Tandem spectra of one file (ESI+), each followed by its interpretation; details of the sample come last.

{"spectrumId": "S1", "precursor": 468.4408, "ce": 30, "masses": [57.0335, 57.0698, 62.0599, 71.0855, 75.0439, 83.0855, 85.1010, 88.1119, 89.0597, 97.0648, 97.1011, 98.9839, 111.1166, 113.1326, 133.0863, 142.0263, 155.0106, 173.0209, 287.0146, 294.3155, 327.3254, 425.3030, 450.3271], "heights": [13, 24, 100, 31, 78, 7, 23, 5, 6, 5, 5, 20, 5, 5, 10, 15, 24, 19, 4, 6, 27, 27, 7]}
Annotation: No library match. Candidate ion formulas, none certain: C29H58NO3+ 0.62. Under C29H58NO3+: assigned ions: 327.3254 C21H43O2+, 294.3155 C20H40N+, 113.1326 C8H17+, 111.1166 C8H15+, 97.1011 C7H13+, 97.0648 C6H9O+, 88.1119 C5H14N+, 85.1010 C6H13+, 83.0855 C6H11+, 75.0439 C3H7O2+, 71.0855 C5H11+, 62.0599 C2H8NO+, 57.0698 C4H9+, 57.0335 C3H5O+. The spectrum may be mixed. RT 273 s.

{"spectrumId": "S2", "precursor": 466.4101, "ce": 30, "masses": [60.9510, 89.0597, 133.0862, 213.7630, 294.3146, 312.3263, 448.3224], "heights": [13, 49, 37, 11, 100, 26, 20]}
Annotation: Best ion formula, uncertain: C25H56NO6+. The spectrum may be mixed. RT 277 s.

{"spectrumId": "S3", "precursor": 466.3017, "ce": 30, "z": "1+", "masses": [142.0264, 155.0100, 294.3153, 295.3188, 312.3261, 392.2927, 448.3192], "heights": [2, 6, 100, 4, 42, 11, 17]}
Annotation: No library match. Candidate ion formulas, none certain: C22H44NO9+ 0.31. The spectrum may be mixed. RT 271 s.

{"spectrumId": "S4", "precursor": 510.4361, "ce": 30, "masses": [70.0542, 71.0856, 85.1009, 88.1122, 89.0595, 104.1071, 133.0859, 137.1318, 167.9799, 184.0733, 449.2403, 453.7676], "heights": [20, 32, 30, 36, 100, 67, 58, 15, 36, 26, 69, 18], "ann": ["", "C5H11+", "C6H13+", "", "", "", "", "C10H17+", "", "", "", ""]}
Annotation: Best ion formula, uncertain: C27H60NO7+. Confidence 0.64. The spectrum may be mixed. RT 270 s.

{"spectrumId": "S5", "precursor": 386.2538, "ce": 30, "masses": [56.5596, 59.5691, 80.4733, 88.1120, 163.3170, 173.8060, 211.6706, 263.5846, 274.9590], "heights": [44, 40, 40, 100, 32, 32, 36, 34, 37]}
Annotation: Best ion formula, uncertain: C20H36NO6+. This scan alone may not settle the call. Much of the strong signal is not assigned to this ion. The spectrum may be mixed. RT 270 s.

{"spectrumId": "S6", "precursor": 318.2276, "ce": 30, "masses": [52.9652, 97.0648, 99.0440, 101.0598, 178.0155, 281.9959], "heights": [21, 52, 100, 56, 25, 26], "ann": ["", "C6H9O+", "C5H7O2+", "C5H9O2+", "", ""]}
Annotation: Best ion formula, uncertain: C16H32NO5+. Confidence 0.52. The spectrum may be mixed. RT 276 s.

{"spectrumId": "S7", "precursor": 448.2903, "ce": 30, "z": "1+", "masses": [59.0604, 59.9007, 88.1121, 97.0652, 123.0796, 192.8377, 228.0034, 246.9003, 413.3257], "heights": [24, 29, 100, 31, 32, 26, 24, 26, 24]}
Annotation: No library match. Formula: undetermined. Low-mass fragments fit 88.1121 C5H14N+, 59.0604 C2H7N2+. RT 274 s.

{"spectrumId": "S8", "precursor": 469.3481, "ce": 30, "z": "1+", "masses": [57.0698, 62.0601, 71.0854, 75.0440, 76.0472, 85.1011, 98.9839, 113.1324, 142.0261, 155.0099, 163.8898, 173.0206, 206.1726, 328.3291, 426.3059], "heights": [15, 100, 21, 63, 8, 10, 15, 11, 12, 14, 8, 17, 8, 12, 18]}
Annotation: A weak lead: LPE O-18:0, C23H50NO6P, [M+H]+. The selected precursor is its M+1 isotope peak. Confidence 0.66. RT 274 s.

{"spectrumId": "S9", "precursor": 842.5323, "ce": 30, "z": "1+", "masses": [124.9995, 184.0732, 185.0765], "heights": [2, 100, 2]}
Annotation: Best ion formula, uncertain: C46H78NNaO9P+. Class: Glycerophospholipids. This ion alone may not settle the call. Confidence 0.87. RT 273 s.

{"spectrumId": "S10", "precursor": 492.3444, "ce": 30, "z": "1+", "masses": [59.0602, 74.0967, 88.1120, 97.0648, 101.0593, 102.1278, 120.9672, 123.0806, 123.1167, 320.3309, 346.3316, 449.2902, 492.3441], "heights": [61, 53, 97, 43, 40, 85, 37, 48, 47, 100, 40, 68, 60], "ann": ["", "C4H12N+", "C5H14N+", "C6H9O+", "C5H9O2+", "C6H16N+", "", "C8H11O+", "C9H15+", "C22H42N+", "C20H44NO3+", "", "precursor"]}
Annotation: Ion formula C25H51NO6P+; adduct and structure open. Class: Glycerophospholipids. This scan alone may not settle the call. Confidence 0.98. The spectrum may be mixed. RT 274 s.

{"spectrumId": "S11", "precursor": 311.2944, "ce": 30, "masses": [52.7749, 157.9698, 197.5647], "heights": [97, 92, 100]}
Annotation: Best ion formula, uncertain: C20H39O2+. This scan alone may not settle the call. Much of the strong signal is not assigned to this ion. The spectrum may be mixed. RT 271 s.

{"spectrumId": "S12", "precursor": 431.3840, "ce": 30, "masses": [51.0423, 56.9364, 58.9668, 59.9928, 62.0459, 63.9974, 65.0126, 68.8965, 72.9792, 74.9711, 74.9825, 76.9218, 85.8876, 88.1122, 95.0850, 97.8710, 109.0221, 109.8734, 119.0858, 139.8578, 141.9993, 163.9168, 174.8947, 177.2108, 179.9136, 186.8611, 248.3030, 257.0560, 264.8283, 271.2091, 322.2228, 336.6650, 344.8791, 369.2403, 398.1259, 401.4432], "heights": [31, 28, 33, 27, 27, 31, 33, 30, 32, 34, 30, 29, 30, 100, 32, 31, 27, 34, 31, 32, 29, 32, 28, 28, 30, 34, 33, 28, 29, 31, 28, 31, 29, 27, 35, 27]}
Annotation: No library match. Formula: undetermined. Low-mass fragments fit 119.0858 C9H11+, 95.0850 C7H11+, 88.1122 C5H14N+. RT 270 s.

{"spectrumId": "S13", "precursor": 474.3144, "ce": 30, "masses": [88.1119, 306.1250, 362.1878, 362.2462, 363.1919, 372.0169, 418.2499, 474.3154], "heights": [7, 21, 100, 4, 5, 2, 34, 4], "ann": ["C5H14N+", "C16H21NO3P+", "C20H29NO3P+", "", "", "", "C24H37NO3P+", "precursor"]}
Annotation: Best ion formula, uncertain: C28H45NO3P+. Class: Benzene and substituted derivatives. Confidence 0.72. RT 277 s.
Structure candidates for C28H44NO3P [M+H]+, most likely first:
- CC(C)(C)c1ccc(OP(N)(=O)Oc2ccc(C(C)(C)C)cc2C(C)(C)C)c(C(C)(C)C)c1 (in silico), p=0.18
- none of these, p=0.82

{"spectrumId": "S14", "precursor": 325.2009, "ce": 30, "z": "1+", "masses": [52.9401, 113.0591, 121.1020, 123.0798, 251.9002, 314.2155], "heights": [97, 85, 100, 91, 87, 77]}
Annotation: Ion formula C18H29O5+; adduct and structure open. This scan alone may not settle the call. The spectrum may be mixed. RT 277 s.

{"spectrumId": "S15", "precursor": 438.2697, "ce": 30, "masses": [85.0918, 89.0599, 102.0913, 133.0862, 151.8522, 238.2558, 239.1478], "heights": [76, 90, 66, 100, 53, 53, 74], "ann": ["", "C4H9O2+", "C5H12NO+", "C6H13O3+", "", "", "C10H23O6+"]}
Annotation: Best ion formula, uncertain: C20H40NO9+. This ion alone may not settle the call. Confidence 0.65. The spectrum may be mixed. RT 271 s.

{"spectrumId": "S16", "precursor": 646.4074, "ce": 30, "z": "1+", "masses": [85.0279, 123.0804, 127.0843, 165.0911, 166.1260, 184.0741, 239.1295, 252.8958, 341.3059, 368.6871, 395.3171, 505.3878], "heights": [19, 12, 9, 29, 8, 14, 15, 9, 47, 10, 18, 100], "ann": ["C4H5O2+", "C8H11O+", "", "C10H13O2+", "", "", "C16H17NO+•", "", "", "", "", "C31H53O5+"]}
Annotation: Best ion formula, uncertain: C33H61NO9P+. Class: Glycerophospholipids. Confidence 0.90. RT 272 s.

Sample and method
MS platform: Thermo Orbitrap ID-X Tribrid
Sample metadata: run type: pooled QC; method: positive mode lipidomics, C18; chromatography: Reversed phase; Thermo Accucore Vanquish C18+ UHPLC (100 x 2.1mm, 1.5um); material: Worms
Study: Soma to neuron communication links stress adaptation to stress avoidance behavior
